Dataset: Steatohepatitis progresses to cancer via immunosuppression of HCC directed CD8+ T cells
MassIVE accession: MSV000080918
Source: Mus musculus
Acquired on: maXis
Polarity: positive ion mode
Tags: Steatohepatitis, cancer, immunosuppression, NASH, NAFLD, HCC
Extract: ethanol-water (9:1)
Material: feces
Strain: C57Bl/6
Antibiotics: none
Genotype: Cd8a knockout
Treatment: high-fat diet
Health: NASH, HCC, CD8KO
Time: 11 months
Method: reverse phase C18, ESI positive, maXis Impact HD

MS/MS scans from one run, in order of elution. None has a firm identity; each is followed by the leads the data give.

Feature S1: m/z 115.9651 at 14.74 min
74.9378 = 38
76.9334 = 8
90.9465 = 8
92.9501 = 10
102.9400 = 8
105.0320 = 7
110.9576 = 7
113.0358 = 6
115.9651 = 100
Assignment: Reads as inorganic or metal-containing ion. (p = 0.80)

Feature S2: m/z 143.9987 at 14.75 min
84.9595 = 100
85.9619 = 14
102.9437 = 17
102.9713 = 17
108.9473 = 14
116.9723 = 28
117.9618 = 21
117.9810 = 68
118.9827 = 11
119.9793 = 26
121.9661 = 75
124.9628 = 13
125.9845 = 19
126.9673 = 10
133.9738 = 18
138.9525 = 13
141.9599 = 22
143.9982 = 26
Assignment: Reads as inorganic or metal-containing ion. (p = 0.80)

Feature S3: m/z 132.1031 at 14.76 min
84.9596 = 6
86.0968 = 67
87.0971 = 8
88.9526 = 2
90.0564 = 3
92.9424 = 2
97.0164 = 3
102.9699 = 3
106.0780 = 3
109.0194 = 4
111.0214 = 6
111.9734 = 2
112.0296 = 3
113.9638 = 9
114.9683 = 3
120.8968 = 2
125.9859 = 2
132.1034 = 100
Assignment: Likely formula C6H13NO2 ([M+H]+, ion C6H14NO2+). A better scan would help confirm this. (p = 0.89).
Peak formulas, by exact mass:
  m/z 132.1034 C6H14NO2+ precursor
  m/z 90.0564 C3H8NO2+ loss of C3H6
  m/z 86.0968 C5H12N+ loss of CH2O2
Possible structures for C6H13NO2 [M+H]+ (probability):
  Leucine, CC(C)CC(N)C(=O)O (0.45)
  Isoleucine, CCC(C)C(N)C(=O)O (0.05)
  none of these (0.50)

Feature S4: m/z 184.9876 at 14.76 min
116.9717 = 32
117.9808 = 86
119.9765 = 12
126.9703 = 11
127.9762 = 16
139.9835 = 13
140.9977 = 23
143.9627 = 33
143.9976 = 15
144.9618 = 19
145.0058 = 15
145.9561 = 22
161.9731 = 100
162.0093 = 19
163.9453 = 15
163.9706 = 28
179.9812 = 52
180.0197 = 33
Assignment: Reads as inorganic or metal-containing ion. A better scan would help confirm this. (p = 0.78)

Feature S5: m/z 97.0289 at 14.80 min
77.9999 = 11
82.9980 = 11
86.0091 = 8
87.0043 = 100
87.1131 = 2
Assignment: Ion formula probably C5H5O2+. A better scan would help confirm this. Some main peaks are unassigned, so the spectrum may be mixed.

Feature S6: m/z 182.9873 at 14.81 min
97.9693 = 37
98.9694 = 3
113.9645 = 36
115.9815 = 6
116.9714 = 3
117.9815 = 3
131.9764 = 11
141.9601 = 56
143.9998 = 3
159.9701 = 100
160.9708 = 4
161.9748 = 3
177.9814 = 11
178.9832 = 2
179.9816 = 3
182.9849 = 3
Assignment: Reads as inorganic or metal-containing ion. (p = 0.80)

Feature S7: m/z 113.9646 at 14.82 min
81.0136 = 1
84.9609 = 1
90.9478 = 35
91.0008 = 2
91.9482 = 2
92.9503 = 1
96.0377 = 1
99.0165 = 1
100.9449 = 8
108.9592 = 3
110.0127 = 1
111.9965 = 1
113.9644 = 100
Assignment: Probably not a sample metabolite as such: iron adduct ion, FeC2H4NO+. (p = 0.96)

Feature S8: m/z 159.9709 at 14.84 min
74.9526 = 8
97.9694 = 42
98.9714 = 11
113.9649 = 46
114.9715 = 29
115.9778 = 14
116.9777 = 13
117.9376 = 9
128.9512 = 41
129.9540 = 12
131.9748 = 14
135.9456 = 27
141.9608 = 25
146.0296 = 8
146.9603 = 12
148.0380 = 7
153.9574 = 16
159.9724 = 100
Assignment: Reads as inorganic or metal-containing ion. (p = 0.80)

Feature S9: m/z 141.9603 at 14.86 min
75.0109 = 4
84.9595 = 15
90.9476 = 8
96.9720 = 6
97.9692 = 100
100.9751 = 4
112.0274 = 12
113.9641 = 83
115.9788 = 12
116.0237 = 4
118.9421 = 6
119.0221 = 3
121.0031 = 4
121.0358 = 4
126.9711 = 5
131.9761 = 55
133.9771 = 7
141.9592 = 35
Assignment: Reads as inorganic or metal-containing ion. (p = 0.80)

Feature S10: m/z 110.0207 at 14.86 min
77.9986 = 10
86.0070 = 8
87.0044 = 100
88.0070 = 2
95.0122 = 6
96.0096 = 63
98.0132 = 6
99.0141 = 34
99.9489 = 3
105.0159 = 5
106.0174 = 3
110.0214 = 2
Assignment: Probably not a sample metabolite as such: magnesium adduct ion, MgC2H7O2Na+. A better scan would help confirm this. (p = 0.79)

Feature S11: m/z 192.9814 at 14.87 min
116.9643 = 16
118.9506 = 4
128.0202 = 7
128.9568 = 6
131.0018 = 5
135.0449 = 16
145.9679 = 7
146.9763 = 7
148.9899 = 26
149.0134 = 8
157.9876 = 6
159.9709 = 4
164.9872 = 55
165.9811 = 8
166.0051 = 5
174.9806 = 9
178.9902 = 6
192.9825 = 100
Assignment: Ion formula probably C5H5O6S+. A better scan would help confirm this. (p = 0.79).
Peak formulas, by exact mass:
  m/z 192.9825 C5H5O6S+ precursor
  m/z 164.9872 C4H5O5S+ loss of CO
  m/z 148.9899 C4H5O4S+ loss of CO2
  m/z 146.9763 C4H3O4S+ loss of CH2O2
  m/z 116.9643 C3HO3S+ loss of C2H4O3

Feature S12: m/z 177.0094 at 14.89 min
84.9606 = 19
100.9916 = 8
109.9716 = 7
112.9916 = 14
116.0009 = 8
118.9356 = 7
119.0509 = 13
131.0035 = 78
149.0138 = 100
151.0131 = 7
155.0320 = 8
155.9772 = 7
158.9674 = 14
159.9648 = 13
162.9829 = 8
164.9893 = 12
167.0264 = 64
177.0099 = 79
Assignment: Reads as metal adduct ion. A better scan would help confirm this. (p = 0.89)

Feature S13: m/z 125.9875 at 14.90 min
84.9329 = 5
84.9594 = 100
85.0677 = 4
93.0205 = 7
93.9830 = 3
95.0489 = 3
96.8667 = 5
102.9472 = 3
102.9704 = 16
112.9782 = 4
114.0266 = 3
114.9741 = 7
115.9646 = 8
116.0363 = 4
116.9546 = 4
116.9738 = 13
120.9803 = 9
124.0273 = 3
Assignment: Probably not a sample metabolite as such: calcium adduct ion, CaC3H4NO2+. A better scan would help confirm this. (p = 0.83)

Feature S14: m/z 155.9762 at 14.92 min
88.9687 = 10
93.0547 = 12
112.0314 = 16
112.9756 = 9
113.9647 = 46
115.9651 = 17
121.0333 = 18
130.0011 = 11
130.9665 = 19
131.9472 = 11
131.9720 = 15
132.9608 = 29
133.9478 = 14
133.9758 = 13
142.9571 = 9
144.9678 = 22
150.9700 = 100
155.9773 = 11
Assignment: Probably not a sample metabolite as such: iron adduct ion, FeC4H6NO2+. A better scan would help confirm this. (p = 0.93)

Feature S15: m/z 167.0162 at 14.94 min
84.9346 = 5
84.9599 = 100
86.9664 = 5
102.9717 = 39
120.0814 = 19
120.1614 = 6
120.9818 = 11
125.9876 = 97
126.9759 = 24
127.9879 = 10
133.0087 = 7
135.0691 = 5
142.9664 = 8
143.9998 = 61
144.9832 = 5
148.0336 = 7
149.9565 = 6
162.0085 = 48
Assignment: Probably not a sample metabolite as such: manganese adduct ion, MnC6H10NO+. (p = 0.63)

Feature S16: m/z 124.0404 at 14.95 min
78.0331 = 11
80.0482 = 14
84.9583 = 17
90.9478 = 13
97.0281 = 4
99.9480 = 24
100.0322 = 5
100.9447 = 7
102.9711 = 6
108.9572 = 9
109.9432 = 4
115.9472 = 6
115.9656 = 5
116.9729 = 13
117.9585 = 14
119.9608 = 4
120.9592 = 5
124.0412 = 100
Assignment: Reads as inorganic or metal-containing ion. (p = 0.80)

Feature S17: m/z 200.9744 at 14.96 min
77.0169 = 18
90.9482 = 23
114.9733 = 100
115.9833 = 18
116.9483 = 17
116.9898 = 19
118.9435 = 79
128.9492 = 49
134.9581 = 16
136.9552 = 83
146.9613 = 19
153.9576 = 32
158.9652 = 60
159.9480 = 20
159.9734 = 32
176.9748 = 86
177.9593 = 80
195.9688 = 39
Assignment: Reads as inorganic or metal-containing ion. (p = 0.80)

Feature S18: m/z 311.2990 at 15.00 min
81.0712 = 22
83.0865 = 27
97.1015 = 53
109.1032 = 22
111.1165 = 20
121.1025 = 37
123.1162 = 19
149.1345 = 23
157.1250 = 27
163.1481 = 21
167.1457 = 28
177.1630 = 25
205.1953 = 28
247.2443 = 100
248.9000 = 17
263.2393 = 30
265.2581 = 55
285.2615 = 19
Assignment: A weak lead: FA 18:1 ethyl ester, C20H38O2, [M+H]+. A better scan would help confirm this. (p = 0.56).
Peak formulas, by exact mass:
  m/z 263.2393 C18H31O+ loss of C2H8O
  m/z 247.2443 C18H31+ loss of C2H8O2
  m/z 167.1457 C11H19O+
  m/z 163.1481 C12H19+
  m/z 157.1250 C9H17O2+
  m/z 149.1345 C11H17+
  m/z 123.1162 C9H15+
  m/z 121.1025 C9H13+
  m/z 111.1165 C8H15+
  m/z 109.1032 C8H13+
  m/z 97.1015 C7H13+
  m/z 83.0865 C6H11+
  m/z 81.0712 C6H9+
